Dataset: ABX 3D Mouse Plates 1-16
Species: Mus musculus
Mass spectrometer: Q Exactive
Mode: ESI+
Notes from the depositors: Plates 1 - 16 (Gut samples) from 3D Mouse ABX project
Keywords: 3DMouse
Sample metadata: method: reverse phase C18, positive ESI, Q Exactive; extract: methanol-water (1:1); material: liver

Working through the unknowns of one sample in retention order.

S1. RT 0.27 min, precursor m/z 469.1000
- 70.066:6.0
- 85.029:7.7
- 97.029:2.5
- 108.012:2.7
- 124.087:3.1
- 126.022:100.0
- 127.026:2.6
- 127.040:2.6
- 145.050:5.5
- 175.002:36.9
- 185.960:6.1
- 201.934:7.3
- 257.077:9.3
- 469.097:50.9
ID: Low-mass fragments fit 145.050 C6H9O4+, 85.029 C4H5O2+, 70.066 C4H8N+. Ranked ion formulas (unconfirmed): C16H22N4NaO9S+ 0.17.

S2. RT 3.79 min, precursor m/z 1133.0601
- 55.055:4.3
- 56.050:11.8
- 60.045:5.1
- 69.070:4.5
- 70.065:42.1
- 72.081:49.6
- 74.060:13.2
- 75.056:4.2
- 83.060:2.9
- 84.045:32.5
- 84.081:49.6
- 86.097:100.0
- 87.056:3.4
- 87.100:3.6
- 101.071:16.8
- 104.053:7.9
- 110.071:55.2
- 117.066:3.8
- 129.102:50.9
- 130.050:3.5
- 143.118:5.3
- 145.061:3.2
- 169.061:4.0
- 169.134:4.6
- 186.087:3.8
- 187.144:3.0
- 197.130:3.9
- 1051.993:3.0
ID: Low-mass fragments fit 129.102 C6H13N2O+, 110.071 C5H8N3+, 86.097 C5H12N+, 84.081 C5H10N+, 72.081 C4H10N+. Possible markers: 110.071 (histidine immonium), 86.097 (leucine or isoleucine immonium), 84.081 (lysine or pipecolate immonium).

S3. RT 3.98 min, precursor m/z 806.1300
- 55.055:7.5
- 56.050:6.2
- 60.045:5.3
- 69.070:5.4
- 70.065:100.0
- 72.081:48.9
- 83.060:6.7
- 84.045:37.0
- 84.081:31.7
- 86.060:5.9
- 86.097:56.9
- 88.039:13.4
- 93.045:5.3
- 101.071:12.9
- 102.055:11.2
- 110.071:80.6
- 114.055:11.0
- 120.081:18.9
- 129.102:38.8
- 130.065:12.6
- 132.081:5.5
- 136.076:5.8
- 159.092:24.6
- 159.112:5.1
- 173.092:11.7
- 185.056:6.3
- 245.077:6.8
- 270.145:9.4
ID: Low-mass fragments fit 129.102 C6H13N2O+, 110.071 C5H8N3+, 86.097 C5H12N+, 72.081 C4H10N+, 70.065 C4H8N+. Possible markers: 110.071 (histidine immonium), 86.097 (leucine or isoleucine immonium), 70.065 (proline immonium).

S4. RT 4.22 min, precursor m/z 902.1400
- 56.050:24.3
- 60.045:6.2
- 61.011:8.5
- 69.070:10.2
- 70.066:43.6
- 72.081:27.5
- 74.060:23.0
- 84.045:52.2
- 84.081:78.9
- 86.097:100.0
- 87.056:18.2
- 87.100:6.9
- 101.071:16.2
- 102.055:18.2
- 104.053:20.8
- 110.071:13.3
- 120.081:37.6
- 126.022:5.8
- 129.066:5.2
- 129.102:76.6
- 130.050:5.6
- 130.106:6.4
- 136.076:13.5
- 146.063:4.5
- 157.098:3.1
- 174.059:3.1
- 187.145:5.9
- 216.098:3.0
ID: Low-mass fragments fit 129.102 C6H13N2O+, 86.097 C5H12N+, 84.081 C5H10N+, 84.045 C4H6NO+, 70.066 C4H8N+. Possible markers: 86.097 (leucine or isoleucine immonium), 84.081 (lysine or pipecolate immonium), 84.045 (glutamate or glutamine fragment).

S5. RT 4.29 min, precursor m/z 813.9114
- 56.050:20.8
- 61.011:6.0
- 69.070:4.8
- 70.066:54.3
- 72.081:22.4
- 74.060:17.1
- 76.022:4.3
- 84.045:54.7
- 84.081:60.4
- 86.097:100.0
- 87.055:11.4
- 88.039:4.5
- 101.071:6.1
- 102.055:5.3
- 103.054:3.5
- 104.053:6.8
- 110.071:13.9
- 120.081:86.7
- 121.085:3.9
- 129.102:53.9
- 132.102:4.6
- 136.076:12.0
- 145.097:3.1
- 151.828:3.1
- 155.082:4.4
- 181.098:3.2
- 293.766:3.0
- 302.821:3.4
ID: Low-mass fragments fit 120.081 C8H10N+, 86.097 C5H12N+, 84.081 C5H10N+, 84.045 C4H6NO+, 70.066 C4H8N+. Possible markers: 120.081 (phenylalanine immonium), 86.097 (leucine or isoleucine immonium), 84.081 (lysine or pipecolate immonium).

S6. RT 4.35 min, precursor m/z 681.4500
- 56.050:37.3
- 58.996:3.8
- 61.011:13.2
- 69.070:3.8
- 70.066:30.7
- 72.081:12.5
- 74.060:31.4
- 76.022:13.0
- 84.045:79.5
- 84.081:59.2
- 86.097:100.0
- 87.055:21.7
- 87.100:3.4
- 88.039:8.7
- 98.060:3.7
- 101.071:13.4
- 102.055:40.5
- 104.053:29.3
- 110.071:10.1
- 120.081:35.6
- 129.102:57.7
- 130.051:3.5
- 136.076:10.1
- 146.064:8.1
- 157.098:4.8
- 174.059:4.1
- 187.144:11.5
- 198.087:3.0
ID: Low-mass fragments fit 129.102 C6H13N2O+, 102.055 C4H8NO2+, 86.097 C5H12N+, 84.081 C5H10N+, 84.045 C4H6NO+. Possible markers: 86.097 (leucine or isoleucine immonium), 84.081 (lysine or pipecolate immonium), 84.045 (glutamate or glutamine fragment).

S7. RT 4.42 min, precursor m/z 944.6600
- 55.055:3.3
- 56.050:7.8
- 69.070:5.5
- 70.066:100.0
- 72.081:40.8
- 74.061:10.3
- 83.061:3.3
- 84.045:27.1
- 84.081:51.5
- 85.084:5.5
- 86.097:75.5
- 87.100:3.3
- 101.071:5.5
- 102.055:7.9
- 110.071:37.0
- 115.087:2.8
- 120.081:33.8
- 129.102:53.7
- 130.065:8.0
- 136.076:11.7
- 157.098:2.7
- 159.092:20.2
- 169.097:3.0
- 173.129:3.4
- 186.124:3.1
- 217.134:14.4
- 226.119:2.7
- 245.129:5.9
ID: Low-mass fragments fit 129.102 C6H13N2O+, 86.097 C5H12N+, 84.081 C5H10N+, 72.081 C4H10N+, 70.066 C4H8N+. Possible markers: 86.097 (leucine or isoleucine immonium), 84.081 (lysine or pipecolate immonium), 70.066 (proline immonium).

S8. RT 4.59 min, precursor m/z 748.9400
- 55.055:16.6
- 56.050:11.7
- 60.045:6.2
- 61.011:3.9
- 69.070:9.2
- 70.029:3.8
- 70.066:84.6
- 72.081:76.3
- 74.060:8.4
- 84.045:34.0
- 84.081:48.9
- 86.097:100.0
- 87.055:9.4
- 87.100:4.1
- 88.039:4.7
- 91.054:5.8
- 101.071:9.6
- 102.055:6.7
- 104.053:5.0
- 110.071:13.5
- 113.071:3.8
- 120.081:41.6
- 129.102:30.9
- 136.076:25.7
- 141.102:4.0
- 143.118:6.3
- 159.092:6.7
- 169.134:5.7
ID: Low-mass fragments fit 120.081 C8H10N+, 86.097 C5H12N+, 84.081 C5H10N+, 72.081 C4H10N+, 70.066 C4H8N+. Possible markers: 120.081 (phenylalanine immonium), 86.097 (leucine or isoleucine immonium), 84.081 (lysine or pipecolate immonium).

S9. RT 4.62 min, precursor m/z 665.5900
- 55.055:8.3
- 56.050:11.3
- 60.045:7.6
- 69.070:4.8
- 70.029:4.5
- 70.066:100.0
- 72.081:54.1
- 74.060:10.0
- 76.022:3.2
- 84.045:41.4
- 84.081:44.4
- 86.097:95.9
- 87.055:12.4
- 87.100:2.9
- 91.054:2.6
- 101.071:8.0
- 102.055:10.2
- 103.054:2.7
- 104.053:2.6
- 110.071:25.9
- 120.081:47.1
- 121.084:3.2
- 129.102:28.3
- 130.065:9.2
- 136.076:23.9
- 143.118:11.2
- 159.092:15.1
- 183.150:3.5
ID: Low-mass fragments fit 120.081 C8H10N+, 86.097 C5H12N+, 84.081 C5H10N+, 72.081 C4H10N+, 70.066 C4H8N+. Possible markers: 120.081 (phenylalanine immonium), 86.097 (leucine or isoleucine immonium), 84.081 (lysine or pipecolate immonium).

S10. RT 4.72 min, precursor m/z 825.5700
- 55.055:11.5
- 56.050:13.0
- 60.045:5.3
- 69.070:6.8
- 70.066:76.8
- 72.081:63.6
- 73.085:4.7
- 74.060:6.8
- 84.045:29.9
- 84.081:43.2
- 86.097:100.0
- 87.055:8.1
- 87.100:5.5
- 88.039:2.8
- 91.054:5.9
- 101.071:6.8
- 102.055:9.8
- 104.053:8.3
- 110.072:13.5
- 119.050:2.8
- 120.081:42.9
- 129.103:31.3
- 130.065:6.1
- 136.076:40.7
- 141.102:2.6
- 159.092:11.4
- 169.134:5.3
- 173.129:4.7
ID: Low-mass fragments fit 120.081 C8H10N+, 86.097 C5H12N+, 84.081 C5H10N+, 72.081 C4H10N+, 70.066 C4H8N+. Possible markers: 120.081 (phenylalanine immonium), 86.097 (leucine or isoleucine immonium), 84.081 (lysine or pipecolate immonium).

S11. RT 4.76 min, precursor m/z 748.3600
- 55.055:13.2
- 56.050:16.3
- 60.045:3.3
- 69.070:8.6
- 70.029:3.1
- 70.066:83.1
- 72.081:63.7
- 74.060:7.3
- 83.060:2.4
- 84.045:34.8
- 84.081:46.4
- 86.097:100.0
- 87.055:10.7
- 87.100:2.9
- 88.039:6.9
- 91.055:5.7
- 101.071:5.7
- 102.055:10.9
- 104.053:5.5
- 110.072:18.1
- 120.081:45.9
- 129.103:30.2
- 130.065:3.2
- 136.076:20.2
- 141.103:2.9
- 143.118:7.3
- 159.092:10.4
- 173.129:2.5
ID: Low-mass fragments fit 120.081 C8H10N+, 86.097 C5H12N+, 84.081 C5H10N+, 72.081 C4H10N+, 70.066 C4H8N+. Possible markers: 120.081 (phenylalanine immonium), 86.097 (leucine or isoleucine immonium), 84.081 (lysine or pipecolate immonium). Ranked ion formulas (unconfirmed): C44H50N3O8+ 0.11.

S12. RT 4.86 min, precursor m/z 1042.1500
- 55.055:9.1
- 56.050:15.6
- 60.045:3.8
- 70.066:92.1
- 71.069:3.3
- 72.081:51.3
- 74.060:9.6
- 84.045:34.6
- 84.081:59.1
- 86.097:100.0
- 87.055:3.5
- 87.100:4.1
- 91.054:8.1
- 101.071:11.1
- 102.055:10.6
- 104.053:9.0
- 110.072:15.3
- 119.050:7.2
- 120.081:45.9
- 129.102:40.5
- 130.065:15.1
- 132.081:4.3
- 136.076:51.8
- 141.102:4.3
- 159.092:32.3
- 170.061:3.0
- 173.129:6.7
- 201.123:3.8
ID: Low-mass fragments fit 136.076 C8H10NO+, 86.097 C5H12N+, 84.081 C5H10N+, 72.081 C4H10N+, 70.066 C4H8N+. Possible markers: 136.076 (tyrosine immonium), 86.097 (leucine or isoleucine immonium), 84.081 (lysine or pipecolate immonium).

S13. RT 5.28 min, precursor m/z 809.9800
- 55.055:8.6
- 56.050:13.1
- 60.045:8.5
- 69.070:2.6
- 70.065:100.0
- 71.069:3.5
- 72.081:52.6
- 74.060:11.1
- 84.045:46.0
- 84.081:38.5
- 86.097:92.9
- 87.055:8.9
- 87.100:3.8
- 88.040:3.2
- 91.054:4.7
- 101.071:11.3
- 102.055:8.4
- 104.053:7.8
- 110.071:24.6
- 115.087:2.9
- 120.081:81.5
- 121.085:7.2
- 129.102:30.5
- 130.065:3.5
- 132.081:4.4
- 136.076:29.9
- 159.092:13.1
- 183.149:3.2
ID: Low-mass fragments fit 120.081 C8H10N+, 86.097 C5H12N+, 84.045 C4H6NO+, 72.081 C4H10N+, 70.065 C4H8N+. Possible markers: 120.081 (phenylalanine immonium), 86.097 (leucine or isoleucine immonium), 84.045 (glutamate or glutamine fragment).

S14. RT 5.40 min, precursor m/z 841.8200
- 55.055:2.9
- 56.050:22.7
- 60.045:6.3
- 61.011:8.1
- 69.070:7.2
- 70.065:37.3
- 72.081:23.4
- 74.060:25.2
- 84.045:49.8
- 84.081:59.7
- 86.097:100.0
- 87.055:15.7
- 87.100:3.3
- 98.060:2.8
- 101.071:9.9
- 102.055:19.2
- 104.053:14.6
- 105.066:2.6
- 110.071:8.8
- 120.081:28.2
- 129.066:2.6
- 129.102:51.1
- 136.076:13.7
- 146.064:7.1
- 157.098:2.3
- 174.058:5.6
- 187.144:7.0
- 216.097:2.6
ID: Low-mass fragments fit 129.102 C6H13N2O+, 86.097 C5H12N+, 84.081 C5H10N+, 84.045 C4H6NO+, 70.065 C4H8N+. Possible markers: 86.097 (leucine or isoleucine immonium), 84.081 (lysine or pipecolate immonium), 84.045 (glutamate or glutamine fragment).

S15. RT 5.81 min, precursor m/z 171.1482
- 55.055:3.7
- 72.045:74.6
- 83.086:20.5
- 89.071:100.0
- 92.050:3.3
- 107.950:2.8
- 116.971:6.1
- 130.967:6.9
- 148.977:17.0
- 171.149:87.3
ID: Low-mass fragments fit 89.071 C3H9N2O+, 83.086 C6H11+, 72.045 C3H6NO+.

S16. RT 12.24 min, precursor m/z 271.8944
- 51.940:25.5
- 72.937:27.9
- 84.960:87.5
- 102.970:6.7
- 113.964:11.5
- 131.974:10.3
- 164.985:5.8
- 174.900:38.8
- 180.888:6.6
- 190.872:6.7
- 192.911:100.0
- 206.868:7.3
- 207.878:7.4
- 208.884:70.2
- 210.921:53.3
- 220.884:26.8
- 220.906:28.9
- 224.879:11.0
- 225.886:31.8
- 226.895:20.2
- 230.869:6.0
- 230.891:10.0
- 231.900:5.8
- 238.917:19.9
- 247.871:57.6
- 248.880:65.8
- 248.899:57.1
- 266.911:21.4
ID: Reads as inorganic or metal-containing ion.
